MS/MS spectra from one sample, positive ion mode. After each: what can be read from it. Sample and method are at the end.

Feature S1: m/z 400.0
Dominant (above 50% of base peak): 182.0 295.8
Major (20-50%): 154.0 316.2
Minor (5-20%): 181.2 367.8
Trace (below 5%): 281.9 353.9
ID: Likely inorganic or metal-containing ion. tR 185 s.

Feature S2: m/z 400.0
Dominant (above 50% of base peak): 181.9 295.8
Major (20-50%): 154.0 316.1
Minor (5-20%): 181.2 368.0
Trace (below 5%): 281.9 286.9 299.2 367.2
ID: Likely inorganic or metal-containing ion. tR 365 s.

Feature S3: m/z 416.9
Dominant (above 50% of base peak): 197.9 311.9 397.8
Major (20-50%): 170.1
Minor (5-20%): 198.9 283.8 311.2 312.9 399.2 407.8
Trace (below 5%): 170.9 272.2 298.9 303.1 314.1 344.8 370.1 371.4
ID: Likely inorganic or metal-containing ion. tR 814 s.

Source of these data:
Acquired on: LTQ Advantage Max spectrometer
Run type: standard
Method: LTQ Advantage Max
Data set: Cyanobacteria, secondary metabolites
